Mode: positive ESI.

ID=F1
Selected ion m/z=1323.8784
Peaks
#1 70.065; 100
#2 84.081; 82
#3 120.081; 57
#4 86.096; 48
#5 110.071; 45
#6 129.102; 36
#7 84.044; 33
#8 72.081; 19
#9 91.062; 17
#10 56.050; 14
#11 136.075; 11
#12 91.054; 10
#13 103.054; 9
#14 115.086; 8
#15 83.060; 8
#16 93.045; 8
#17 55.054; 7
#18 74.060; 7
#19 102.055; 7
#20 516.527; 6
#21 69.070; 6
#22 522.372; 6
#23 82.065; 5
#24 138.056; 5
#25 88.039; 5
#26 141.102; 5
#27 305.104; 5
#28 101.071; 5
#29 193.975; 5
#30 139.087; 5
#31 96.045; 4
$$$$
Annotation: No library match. No formula scored well. Low-mass fragments fit 136.075 C8H10NO+, 129.102 C6H13N2O+, 120.081 C8H10N+, 115.086 C5H11N2O+, 110.071 C5H8N3+, 103.054 C8H7+, 102.055 C4H8NO2+, 93.045 C5H5N2+, 91.054 C7H7+, 86.096 C5H12N+, 84.081 C5H10N+, 84.044 C4H6NO+, 83.060 C4H7N2+, 82.065 C5H8N+, 74.060 C3H8NO+, 72.081 C4H10N+, 70.065 C4H8N+, 69.070 C5H9+, 56.050 C3H6N+, 55.054 C4H7+. Possible markers: 120.081 (phenylalanine immonium), 110.071 (histidine immonium), 86.096 (leucine or isoleucine immonium). Eluted at 5.5 min.

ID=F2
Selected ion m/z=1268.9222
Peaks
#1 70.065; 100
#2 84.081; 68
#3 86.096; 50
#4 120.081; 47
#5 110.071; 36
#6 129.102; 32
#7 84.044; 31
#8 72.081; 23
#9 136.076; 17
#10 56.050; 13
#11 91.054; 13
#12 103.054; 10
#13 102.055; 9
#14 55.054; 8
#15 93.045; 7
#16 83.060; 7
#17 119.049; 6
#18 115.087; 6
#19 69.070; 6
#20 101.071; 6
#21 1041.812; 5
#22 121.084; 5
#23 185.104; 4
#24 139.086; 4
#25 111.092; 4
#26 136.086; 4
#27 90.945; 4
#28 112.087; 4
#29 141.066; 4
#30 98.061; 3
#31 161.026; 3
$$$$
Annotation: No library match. No formula scored well. Low-mass fragments fit 136.076 C8H10NO+, 129.102 C6H13N2O+, 120.081 C8H10N+, 115.087 C5H11N2O+, 110.071 C5H8N3+, 103.054 C8H7+, 102.055 C4H8NO2+, 101.071 C4H9N2O+, 93.045 C5H5N2+, 91.054 C7H7+, 86.096 C5H12N+, 84.081 C5H10N+, 84.044 C4H6NO+, 83.060 C4H7N2+, 72.081 C4H10N+, 70.065 C4H8N+, 69.070 C5H9+, 56.050 C3H6N+, 55.054 C4H7+. Possible markers: 136.076 (tyrosine immonium), 120.081 (phenylalanine immonium), 110.071 (histidine immonium). Eluted at 5.5 min.

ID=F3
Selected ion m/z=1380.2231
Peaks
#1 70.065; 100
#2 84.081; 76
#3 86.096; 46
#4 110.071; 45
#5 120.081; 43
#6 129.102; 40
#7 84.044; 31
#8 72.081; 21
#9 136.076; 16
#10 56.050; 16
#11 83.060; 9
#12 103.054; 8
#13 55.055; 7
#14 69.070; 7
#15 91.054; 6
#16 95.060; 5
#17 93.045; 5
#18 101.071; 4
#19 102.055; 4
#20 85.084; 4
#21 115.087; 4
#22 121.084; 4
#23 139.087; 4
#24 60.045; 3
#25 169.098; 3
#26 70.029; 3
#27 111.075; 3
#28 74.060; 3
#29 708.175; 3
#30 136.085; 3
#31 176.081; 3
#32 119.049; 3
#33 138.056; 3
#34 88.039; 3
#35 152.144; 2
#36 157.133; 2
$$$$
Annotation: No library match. No formula scored well. Low-mass fragments fit 136.076 C8H10NO+, 129.102 C6H13N2O+, 120.081 C8H10N+, 110.071 C5H8N3+, 103.054 C8H7+, 95.060 C5H7N2+, 93.045 C5H5N2+, 91.054 C7H7+, 86.096 C5H12N+, 84.081 C5H10N+, 84.044 C4H6NO+, 83.060 C4H7N2+, 72.081 C4H10N+, 70.065 C4H8N+, 69.070 C5H9+, 56.050 C3H6N+, 55.055 C4H7+. Possible markers: 136.076 (tyrosine immonium), 120.081 (phenylalanine immonium), 110.071 (histidine immonium). Eluted at 5.5 min.

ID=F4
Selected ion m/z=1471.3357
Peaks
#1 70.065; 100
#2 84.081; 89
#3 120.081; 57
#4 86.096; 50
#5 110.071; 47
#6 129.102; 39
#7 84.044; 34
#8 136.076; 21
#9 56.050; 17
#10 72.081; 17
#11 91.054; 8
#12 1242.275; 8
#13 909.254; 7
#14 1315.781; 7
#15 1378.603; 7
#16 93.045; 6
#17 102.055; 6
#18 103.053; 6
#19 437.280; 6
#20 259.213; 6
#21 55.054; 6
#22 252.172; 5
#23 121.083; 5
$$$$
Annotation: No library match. No formula scored well. Low-mass fragments fit 136.076 C8H10NO+, 129.102 C6H13N2O+, 120.081 C8H10N+, 110.071 C5H8N3+, 102.055 C4H8NO2+, 93.045 C5H5N2+, 91.054 C7H7+, 86.096 C5H12N+, 84.081 C5H10N+, 84.044 C4H6NO+, 72.081 C4H10N+, 70.065 C4H8N+, 56.050 C3H6N+, 55.054 C4H7+. Possible markers: 136.076 (tyrosine immonium), 120.081 (phenylalanine immonium), 110.071 (histidine immonium). Eluted at 5.5 min.

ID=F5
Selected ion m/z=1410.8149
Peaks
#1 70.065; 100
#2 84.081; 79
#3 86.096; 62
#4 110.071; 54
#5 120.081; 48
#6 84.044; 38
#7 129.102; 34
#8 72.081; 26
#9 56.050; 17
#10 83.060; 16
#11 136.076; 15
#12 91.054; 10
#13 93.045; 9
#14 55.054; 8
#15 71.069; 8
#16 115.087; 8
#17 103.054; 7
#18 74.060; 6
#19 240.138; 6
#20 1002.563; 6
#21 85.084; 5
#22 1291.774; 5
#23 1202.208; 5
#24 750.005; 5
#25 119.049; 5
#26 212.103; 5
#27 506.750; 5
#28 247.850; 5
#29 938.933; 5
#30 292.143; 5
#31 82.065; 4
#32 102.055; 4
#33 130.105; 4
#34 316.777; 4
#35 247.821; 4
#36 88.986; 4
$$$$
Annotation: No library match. No formula scored well. Low-mass fragments fit 136.076 C8H10NO+, 129.102 C6H13N2O+, 120.081 C8H10N+, 110.071 C5H8N3+, 103.054 C8H7+, 93.045 C5H5N2+, 91.054 C7H7+, 86.096 C5H12N+, 84.081 C5H10N+, 84.044 C4H6NO+, 83.060 C4H7N2+, 74.060 C3H8NO+, 72.081 C4H10N+, 70.065 C4H8N+, 56.050 C3H6N+, 55.054 C4H7+. Possible markers: 136.076 (tyrosine immonium), 120.081 (phenylalanine immonium), 110.071 (histidine immonium). Eluted at 5.5 min.

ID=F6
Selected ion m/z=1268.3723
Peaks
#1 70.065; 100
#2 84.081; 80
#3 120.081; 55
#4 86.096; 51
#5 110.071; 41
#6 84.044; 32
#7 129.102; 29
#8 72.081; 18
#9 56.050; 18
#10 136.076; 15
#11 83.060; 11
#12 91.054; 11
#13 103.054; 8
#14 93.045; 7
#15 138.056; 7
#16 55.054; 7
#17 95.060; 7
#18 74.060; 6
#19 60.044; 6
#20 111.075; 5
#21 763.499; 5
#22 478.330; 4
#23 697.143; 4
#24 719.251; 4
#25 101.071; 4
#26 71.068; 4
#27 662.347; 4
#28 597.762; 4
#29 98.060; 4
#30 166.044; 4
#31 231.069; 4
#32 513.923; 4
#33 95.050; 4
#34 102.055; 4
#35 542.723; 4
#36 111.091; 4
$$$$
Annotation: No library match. No formula scored well. Low-mass fragments fit 136.076 C8H10NO+, 129.102 C6H13N2O+, 120.081 C8H10N+, 110.071 C5H8N3+, 103.054 C8H7+, 95.060 C5H7N2+, 93.045 C5H5N2+, 91.054 C7H7+, 86.096 C5H12N+, 84.081 C5H10N+, 84.044 C4H6NO+, 83.060 C4H7N2+, 74.060 C3H8NO+, 72.081 C4H10N+, 70.065 C4H8N+, 60.044 C2H6NO+, 56.050 C3H6N+, 55.054 C4H7+. Possible markers: 120.081 (phenylalanine immonium), 110.071 (histidine immonium), 86.096 (leucine or isoleucine immonium). Eluted at 5.5 min.

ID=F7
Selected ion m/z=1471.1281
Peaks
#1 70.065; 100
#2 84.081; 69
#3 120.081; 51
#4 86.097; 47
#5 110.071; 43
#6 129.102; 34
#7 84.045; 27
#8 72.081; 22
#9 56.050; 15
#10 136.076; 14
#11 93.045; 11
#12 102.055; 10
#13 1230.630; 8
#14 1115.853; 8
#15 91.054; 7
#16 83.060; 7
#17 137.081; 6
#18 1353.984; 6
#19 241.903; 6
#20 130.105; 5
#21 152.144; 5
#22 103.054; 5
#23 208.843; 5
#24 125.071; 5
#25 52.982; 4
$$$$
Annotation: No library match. No formula scored well. Low-mass fragments fit 136.076 C8H10NO+, 129.102 C6H13N2O+, 120.081 C8H10N+, 110.071 C5H8N3+, 103.054 C8H7+, 102.055 C4H8NO2+, 93.045 C5H5N2+, 91.054 C7H7+, 86.097 C5H12N+, 84.081 C5H10N+, 84.045 C4H6NO+, 83.060 C4H7N2+, 72.081 C4H10N+, 70.065 C4H8N+, 56.050 C3H6N+. Possible markers: 120.081 (phenylalanine immonium), 110.071 (histidine immonium), 86.097 (leucine or isoleucine immonium). Eluted at 5.6 min.

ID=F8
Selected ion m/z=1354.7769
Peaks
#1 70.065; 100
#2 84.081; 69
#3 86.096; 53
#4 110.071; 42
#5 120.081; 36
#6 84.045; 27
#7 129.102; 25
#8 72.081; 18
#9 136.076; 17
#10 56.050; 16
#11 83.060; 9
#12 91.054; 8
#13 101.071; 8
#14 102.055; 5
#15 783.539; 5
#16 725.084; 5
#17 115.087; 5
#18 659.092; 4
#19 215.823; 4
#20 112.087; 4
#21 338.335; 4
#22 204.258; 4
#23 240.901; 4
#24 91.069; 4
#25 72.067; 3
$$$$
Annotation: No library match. No formula scored well. Low-mass fragments fit 136.076 C8H10NO+, 129.102 C6H13N2O+, 120.081 C8H10N+, 110.071 C5H8N3+, 102.055 C4H8NO2+, 101.071 C4H9N2O+, 91.054 C7H7+, 86.096 C5H12N+, 84.081 C5H10N+, 84.045 C4H6NO+, 83.060 C4H7N2+, 72.081 C4H10N+, 70.065 C4H8N+, 56.050 C3H6N+. Possible markers: 136.076 (tyrosine immonium), 120.081 (phenylalanine immonium), 110.071 (histidine immonium). Eluted at 5.6 min.

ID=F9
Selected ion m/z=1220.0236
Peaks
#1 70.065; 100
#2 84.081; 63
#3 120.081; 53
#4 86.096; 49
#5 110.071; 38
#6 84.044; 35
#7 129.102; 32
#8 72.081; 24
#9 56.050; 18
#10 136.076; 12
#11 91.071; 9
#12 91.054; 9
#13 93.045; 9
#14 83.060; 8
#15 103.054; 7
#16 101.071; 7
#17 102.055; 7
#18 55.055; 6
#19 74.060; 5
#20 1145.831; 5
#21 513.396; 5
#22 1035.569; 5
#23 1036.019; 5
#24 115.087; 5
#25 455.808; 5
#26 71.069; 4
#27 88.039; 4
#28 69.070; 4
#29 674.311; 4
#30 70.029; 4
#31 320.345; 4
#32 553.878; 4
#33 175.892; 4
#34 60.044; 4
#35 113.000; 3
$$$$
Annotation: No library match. No formula scored well. Low-mass fragments fit 136.076 C8H10NO+, 129.102 C6H13N2O+, 120.081 C8H10N+, 110.071 C5H8N3+, 103.054 C8H7+, 102.055 C4H8NO2+, 101.071 C4H9N2O+, 93.045 C5H5N2+, 91.054 C7H7+, 86.096 C5H12N+, 84.081 C5H10N+, 84.044 C4H6NO+, 83.060 C4H7N2+, 74.060 C3H8NO+, 72.081 C4H10N+, 70.065 C4H8N+, 56.050 C3H6N+, 55.055 C4H7+. Possible markers: 120.081 (phenylalanine immonium), 110.071 (histidine immonium), 86.096 (leucine or isoleucine immonium). Eluted at 5.6 min.

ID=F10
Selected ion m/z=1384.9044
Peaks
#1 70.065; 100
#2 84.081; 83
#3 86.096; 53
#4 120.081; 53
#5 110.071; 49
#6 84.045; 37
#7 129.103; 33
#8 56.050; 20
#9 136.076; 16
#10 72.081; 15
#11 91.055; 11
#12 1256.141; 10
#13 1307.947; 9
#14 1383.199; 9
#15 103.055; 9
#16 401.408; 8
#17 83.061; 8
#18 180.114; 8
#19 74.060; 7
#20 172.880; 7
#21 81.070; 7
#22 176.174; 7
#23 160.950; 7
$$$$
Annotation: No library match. No formula scored well. Low-mass fragments fit 129.103 C6H13N2O+, 120.081 C8H10N+, 110.071 C5H8N3+, 103.055 C8H7+, 91.055 C7H7+, 86.096 C5H12N+, 84.081 C5H10N+, 84.045 C4H6NO+, 83.061 C4H7N2+, 81.070 C6H9+, 74.060 C3H8NO+, 72.081 C4H10N+, 70.065 C4H8N+, 56.050 C3H6N+. Possible markers: 120.081 (phenylalanine immonium), 110.071 (histidine immonium), 86.096 (leucine or isoleucine immonium). Eluted at 5.7 min.

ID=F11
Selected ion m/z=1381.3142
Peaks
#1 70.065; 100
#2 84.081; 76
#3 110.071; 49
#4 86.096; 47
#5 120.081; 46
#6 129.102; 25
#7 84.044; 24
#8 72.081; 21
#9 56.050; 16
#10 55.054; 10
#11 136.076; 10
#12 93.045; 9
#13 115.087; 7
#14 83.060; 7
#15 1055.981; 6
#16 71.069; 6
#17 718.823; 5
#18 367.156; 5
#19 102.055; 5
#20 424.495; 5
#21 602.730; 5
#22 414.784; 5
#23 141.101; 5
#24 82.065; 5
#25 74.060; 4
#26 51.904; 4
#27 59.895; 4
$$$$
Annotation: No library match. No formula scored well. Low-mass fragments fit 136.076 C8H10NO+, 129.102 C6H13N2O+, 120.081 C8H10N+, 115.087 C5H11N2O+, 110.071 C5H8N3+, 93.045 C5H5N2+, 86.096 C5H12N+, 84.081 C5H10N+, 84.044 C4H6NO+, 83.060 C4H7N2+, 72.081 C4H10N+, 70.065 C4H8N+, 56.050 C3H6N+, 55.054 C4H7+. Possible markers: 120.081 (phenylalanine immonium), 110.071 (histidine immonium), 86.096 (leucine or isoleucine immonium). Eluted at 5.7 min.

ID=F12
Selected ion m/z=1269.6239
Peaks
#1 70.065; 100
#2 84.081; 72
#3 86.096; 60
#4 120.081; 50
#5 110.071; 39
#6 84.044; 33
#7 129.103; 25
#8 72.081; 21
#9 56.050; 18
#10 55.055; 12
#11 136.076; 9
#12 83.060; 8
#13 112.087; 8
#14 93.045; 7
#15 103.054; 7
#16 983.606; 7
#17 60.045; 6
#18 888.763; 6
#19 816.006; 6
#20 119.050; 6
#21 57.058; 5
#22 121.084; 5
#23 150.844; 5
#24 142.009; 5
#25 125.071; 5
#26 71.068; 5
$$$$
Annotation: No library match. No formula scored well. Low-mass fragments fit 136.076 C8H10NO+, 129.103 C6H13N2O+, 120.081 C8H10N+, 112.087 C5H10N3+, 110.071 C5H8N3+, 103.054 C8H7+, 93.045 C5H5N2+, 86.096 C5H12N+, 84.081 C5H10N+, 84.044 C4H6NO+, 83.060 C4H7N2+, 72.081 C4H10N+, 70.065 C4H8N+, 60.045 C2H6NO+, 56.050 C3H6N+, 55.055 C4H7+. Possible markers: 120.081 (phenylalanine immonium), 110.071 (histidine immonium), 86.096 (leucine or isoleucine immonium). Eluted at 5.8 min.

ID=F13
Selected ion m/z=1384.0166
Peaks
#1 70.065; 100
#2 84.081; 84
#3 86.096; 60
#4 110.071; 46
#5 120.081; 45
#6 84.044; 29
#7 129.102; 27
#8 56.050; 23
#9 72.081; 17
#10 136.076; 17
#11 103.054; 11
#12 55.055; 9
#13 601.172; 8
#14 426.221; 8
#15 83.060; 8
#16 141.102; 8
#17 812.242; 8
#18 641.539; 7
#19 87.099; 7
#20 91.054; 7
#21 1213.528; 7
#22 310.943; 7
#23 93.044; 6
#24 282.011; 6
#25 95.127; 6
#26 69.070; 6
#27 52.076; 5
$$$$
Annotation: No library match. No formula scored well. Low-mass fragments fit 136.076 C8H10NO+, 129.102 C6H13N2O+, 120.081 C8H10N+, 110.071 C5H8N3+, 103.054 C8H7+, 93.044 C5H5N2+, 91.054 C7H7+, 86.096 C5H12N+, 84.081 C5H10N+, 84.044 C4H6NO+, 83.060 C4H7N2+, 72.081 C4H10N+, 70.065 C4H8N+, 69.070 C5H9+, 56.050 C3H6N+, 55.055 C4H7+. Possible markers: 136.076 (tyrosine immonium), 120.081 (phenylalanine immonium), 110.071 (histidine immonium). Eluted at 5.8 min.

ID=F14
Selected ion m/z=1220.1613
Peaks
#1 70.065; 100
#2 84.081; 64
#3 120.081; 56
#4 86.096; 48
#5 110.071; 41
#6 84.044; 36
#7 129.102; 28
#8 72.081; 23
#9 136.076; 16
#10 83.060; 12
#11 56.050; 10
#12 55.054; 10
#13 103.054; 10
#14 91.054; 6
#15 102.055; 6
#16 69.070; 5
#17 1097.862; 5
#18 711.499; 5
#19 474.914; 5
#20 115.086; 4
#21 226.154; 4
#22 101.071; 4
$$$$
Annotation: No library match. No formula scored well. Low-mass fragments fit 136.076 C8H10NO+, 129.102 C6H13N2O+, 120.081 C8H10N+, 110.071 C5H8N3+, 103.054 C8H7+, 102.055 C4H8NO2+, 91.054 C7H7+, 86.096 C5H12N+, 84.081 C5H10N+, 84.044 C4H6NO+, 83.060 C4H7N2+, 72.081 C4H10N+, 70.065 C4H8N+, 69.070 C5H9+, 56.050 C3H6N+, 55.054 C4H7+. Possible markers: 136.076 (tyrosine immonium), 120.081 (phenylalanine immonium), 110.071 (histidine immonium). Eluted at 5.8 min.

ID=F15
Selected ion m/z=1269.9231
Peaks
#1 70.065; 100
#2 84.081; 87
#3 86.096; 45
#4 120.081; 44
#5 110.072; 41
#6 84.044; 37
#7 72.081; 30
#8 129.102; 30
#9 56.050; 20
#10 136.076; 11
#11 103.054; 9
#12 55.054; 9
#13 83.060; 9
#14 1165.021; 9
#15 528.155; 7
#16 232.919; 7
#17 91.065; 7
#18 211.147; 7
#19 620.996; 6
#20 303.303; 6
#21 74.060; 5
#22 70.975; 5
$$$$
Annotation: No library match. No formula scored well. Low-mass fragments fit 136.076 C8H10NO+, 129.102 C6H13N2O+, 120.081 C8H10N+, 110.072 C5H8N3+, 103.054 C8H7+, 86.096 C5H12N+, 84.081 C5H10N+, 84.044 C4H6NO+, 83.060 C4H7N2+, 74.060 C3H8NO+, 72.081 C4H10N+, 70.065 C4H8N+, 56.050 C3H6N+, 55.054 C4H7+. Possible markers: 120.081 (phenylalanine immonium), 110.072 (histidine immonium), 86.096 (leucine or isoleucine immonium). Eluted at 6.1 min.

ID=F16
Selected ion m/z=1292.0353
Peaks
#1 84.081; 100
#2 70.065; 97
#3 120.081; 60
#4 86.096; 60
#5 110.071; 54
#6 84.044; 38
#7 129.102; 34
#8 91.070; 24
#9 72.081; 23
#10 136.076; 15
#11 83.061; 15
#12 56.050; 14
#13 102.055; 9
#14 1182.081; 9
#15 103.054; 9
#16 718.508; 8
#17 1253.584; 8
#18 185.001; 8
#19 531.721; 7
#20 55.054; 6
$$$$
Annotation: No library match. No formula scored well. Low-mass fragments fit 136.076 C8H10NO+, 129.102 C6H13N2O+, 120.081 C8H10N+, 110.071 C5H8N3+, 103.054 C8H7+, 102.055 C4H8NO2+, 86.096 C5H12N+, 84.081 C5H10N+, 84.044 C4H6NO+, 83.061 C4H7N2+, 72.081 C4H10N+, 70.065 C4H8N+, 56.050 C3H6N+, 55.054 C4H7+. Possible markers: 136.076 (tyrosine immonium), 120.081 (phenylalanine immonium), 110.071 (histidine immonium). Eluted at 6.6 min.

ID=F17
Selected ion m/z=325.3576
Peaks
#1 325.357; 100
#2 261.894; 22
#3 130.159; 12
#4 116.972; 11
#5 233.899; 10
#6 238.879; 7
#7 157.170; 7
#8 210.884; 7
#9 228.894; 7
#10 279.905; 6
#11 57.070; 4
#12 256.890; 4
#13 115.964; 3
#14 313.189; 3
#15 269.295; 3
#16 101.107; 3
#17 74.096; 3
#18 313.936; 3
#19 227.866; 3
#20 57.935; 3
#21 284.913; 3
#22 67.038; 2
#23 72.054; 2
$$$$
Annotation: The ion is C21H45N2+. Another ion of the same compound would help confirm this. Eluted at 7.0 min.

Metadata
Source: Mus musculus
Mass spectrometer: Q Exactive
This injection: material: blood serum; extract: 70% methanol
Dataset: BAAT knockout mouse metabolome
